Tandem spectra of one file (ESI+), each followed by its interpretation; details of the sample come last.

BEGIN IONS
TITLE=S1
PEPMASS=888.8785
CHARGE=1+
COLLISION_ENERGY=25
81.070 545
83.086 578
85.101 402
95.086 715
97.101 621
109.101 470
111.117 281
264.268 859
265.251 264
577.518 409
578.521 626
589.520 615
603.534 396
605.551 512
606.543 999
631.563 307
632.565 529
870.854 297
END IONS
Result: By mass alone: 111.117 C8H15+, 109.101 C8H13+, 97.101 C7H13+, 95.086 C7H11+, 85.101 C6H13+, 83.086 C6H11+, 81.070 C6H9+. tR 17.8 min.

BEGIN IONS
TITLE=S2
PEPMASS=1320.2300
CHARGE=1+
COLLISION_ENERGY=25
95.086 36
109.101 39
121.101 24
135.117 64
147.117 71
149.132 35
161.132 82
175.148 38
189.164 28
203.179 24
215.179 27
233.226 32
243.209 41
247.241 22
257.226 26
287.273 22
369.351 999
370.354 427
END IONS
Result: By mass alone: 161.132 C12H17+, 147.117 C11H15+, 135.117 C10H15+. tR 17.9 min.

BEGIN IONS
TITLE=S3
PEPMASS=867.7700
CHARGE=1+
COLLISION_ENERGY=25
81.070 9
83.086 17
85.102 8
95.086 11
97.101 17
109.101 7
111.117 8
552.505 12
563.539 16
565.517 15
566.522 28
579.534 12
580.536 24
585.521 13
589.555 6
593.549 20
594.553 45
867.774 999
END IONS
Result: By mass alone: 111.117 C8H15+, 109.101 C8H13+, 97.101 C7H13+, 95.086 C7H11+, 85.102 C6H13+, 83.086 C6H11+, 81.070 C6H9+. tR 17.9 min.

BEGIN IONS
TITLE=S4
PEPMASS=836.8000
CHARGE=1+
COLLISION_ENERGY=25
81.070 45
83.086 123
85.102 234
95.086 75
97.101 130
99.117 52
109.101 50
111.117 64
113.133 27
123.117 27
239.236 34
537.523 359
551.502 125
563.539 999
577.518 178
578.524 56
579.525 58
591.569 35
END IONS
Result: By mass alone: 111.117 C8H15+, 109.101 C8H13+, 99.117 C7H15+, 97.101 C7H13+, 95.086 C7H11+, 85.102 C6H13+, 83.086 C6H11+. tR 17.9 min.

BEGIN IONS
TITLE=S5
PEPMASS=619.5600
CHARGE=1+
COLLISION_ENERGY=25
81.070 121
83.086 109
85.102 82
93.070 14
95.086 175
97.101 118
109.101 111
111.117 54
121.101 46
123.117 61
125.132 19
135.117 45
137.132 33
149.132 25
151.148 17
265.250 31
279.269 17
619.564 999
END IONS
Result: Tentative formulas, best first: C35H75N2O6+ 0.16. By mass alone: 151.148 C11H19+, 149.132 C11H17+, 137.132 C10H17+, 135.117 C10H15+, 125.132 C9H17+, 123.117 C9H15+, 121.101 C9H13+, 111.117 C8H15+, 109.101 C8H13+, 97.101 C7H13+, 95.086 C7H11+, 93.070 C7H9+, 85.102 C6H13+, 83.086 C6H11+, 81.070 C6H9+. tR 18.0 min.

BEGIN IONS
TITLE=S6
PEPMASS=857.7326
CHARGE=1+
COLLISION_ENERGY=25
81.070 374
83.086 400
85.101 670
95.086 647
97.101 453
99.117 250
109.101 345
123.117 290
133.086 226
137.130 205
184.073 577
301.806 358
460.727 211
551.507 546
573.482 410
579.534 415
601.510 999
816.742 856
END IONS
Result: By mass alone: 133.086 C6H13O3+, 123.117 C9H15+, 109.101 C8H13+, 99.117 C7H15+, 97.101 C7H13+, 95.086 C7H11+, 85.101 C6H13+, 83.086 C6H11+, 81.070 C6H9+. tR 18.0 min.

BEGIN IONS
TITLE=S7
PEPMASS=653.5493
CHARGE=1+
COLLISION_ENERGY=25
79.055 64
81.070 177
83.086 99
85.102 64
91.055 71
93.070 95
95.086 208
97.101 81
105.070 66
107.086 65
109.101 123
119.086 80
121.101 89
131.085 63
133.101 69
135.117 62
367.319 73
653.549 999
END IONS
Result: Tentative composition C41H74NaO4+. This ion alone may not settle the call. Estimated probability 0.89. tR 18.0 min.
Annotated peaks: 653.549 precursor; 367.319 C21H44NaO3+; 135.117 C10H15+; 133.101 C10H13+; 131.085 C10H11+; 121.101 C9H13+; 119.086 C9H11+; 109.101 C8H13+; 107.086 C8H11+; 105.070 C8H9+; 97.101 C7H13+; 95.086 C7H11+; 93.070 C7H9+; 91.055 C7H7+; 85.102 C6H13+; 83.086 C6H11+; 81.070 C6H9+; 79.055 C6H7+

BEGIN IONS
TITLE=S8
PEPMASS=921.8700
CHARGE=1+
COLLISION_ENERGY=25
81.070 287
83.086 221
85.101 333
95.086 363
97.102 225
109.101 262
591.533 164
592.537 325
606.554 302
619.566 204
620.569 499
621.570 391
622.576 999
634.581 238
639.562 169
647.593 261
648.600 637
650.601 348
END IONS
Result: By mass alone: 109.101 C8H13+, 97.102 C7H13+, 95.086 C7H11+, 85.101 C6H13+, 83.086 C6H11+, 81.070 C6H9+. tR 18.3 min.

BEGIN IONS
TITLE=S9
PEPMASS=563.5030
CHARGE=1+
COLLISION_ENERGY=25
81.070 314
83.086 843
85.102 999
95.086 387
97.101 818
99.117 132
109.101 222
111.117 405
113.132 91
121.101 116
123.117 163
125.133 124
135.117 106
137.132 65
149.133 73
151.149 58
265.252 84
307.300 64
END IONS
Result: Tentative composition C36H67O4+. Estimated probability 0.63. The spectrum may be mixed. tR 18.4 min.
Annotated peaks: 307.300 C21H39O+; 151.149 C11H19+; 149.133 C11H17+; 137.132 C10H17+; 135.117 C10H15+; 125.133 C9H17+; 123.117 C9H15+; 121.101 C9H13+; 113.132 C8H17+; 111.117 C8H15+; 109.101 C8H13+; 99.117 C7H15+; 97.101 C7H13+; 95.086 C7H11+; 85.102 C6H13+; 83.086 C6H11+; 81.070 C6H9+

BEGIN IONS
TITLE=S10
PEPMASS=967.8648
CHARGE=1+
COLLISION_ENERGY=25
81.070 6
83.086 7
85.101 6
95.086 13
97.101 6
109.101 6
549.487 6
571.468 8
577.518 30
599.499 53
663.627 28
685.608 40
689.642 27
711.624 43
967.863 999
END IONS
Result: The ion is C61H116NaO6+. Class: Glycerolipids. Estimated probability 0.98. tR 18.6 min.
Annotated peaks: 967.863 precursor; 689.642 C43H86NaO4+; 663.627 C41H84NaO4+; 571.468 C35H64NaO4+; 109.101 C8H13+; 97.101 C7H13+; 95.086 C7H11+; 85.101 C6H13+; 83.086 C6H11+; 81.070 C6H9+

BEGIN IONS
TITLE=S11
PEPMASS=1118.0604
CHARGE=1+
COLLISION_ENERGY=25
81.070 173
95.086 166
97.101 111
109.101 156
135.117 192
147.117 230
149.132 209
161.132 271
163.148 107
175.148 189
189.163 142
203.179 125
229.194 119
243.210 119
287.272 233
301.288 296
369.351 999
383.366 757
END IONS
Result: By mass alone: 163.148 C12H19+, 161.132 C12H17+, 149.132 C11H17+, 147.117 C11H15+, 135.117 C10H15+, 109.101 C8H13+, 97.101 C7H13+, 95.086 C7H11+, 81.070 C6H9+. tR 18.7 min.

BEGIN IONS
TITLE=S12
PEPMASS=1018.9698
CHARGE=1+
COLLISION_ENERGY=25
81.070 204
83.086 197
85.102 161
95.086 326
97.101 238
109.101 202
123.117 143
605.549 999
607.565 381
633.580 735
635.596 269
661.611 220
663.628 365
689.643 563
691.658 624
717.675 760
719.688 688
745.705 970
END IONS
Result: The ion is C65H128NO6+. Class: Glycerolipids. Estimated probability 0.93. tR 18.8 min.
Annotated peaks: 745.705 C49H93O4+; 717.675 C47H89O4+; 691.658 C45H87O4+; 689.643 C45H85O4+; 663.628 C43H83O4+; 661.611 C43H81O4+; 635.596 C41H79O4+; 633.580 C41H77O4+; 607.565 C39H75O4+; 123.117 C9H15+; 109.101 C8H13+; 97.101 C7H13+; 95.086 C7H11+; 85.102 C6H13+; 83.086 C6H11+; 81.070 C6H9+

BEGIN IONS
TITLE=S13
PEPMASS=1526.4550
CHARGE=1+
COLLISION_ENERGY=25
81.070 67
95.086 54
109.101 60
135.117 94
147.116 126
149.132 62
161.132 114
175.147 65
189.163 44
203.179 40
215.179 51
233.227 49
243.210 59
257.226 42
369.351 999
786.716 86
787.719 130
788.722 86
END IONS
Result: A weak lead: CE 26:1, C53H94O2, [2M+H]+. This ion alone may not settle the call. Estimated probability 0.59. tR 18.9 min.
Annotated peaks: 369.351 C27H45+; 257.226 C19H29+; 243.210 C18H27+; 233.227 C17H29+; 215.179 C16H23+; 203.179 C15H23+; 189.163 C14H21+; 161.132 C12H17+; 149.132 C11H17+; 147.116 C11H15+; 135.117 C10H15+; 109.101 C8H13+; 95.086 C7H11+; 81.070 C6H9+

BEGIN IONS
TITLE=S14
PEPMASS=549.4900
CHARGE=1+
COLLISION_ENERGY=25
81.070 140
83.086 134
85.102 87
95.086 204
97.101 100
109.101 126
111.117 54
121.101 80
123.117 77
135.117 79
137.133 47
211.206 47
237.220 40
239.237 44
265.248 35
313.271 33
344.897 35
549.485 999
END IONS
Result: By mass alone: 137.133 C10H17+, 135.117 C10H15+, 123.117 C9H15+, 121.101 C9H13+, 111.117 C8H15+, 109.101 C8H13+, 97.101 C7H13+, 95.086 C7H11+, 85.102 C6H13+, 83.086 C6H11+, 81.070 C6H9+. tR 19.0 min.

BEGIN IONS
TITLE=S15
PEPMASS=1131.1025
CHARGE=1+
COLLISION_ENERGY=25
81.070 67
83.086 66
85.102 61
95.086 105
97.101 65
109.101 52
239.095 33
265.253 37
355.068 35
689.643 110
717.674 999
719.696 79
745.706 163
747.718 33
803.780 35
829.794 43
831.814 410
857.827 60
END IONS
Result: By mass alone: 109.101 C8H13+, 97.101 C7H13+, 95.086 C7H11+, 85.102 C6H13+, 83.086 C6H11+, 81.070 C6H9+. tR 19.4 min.

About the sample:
Source: Homo sapiens
MS platform: ABI Sciex 6600 TripleTOF
Strain: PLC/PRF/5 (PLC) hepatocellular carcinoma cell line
Genotype: circLARP2 knockout
Material: Cultured cells
This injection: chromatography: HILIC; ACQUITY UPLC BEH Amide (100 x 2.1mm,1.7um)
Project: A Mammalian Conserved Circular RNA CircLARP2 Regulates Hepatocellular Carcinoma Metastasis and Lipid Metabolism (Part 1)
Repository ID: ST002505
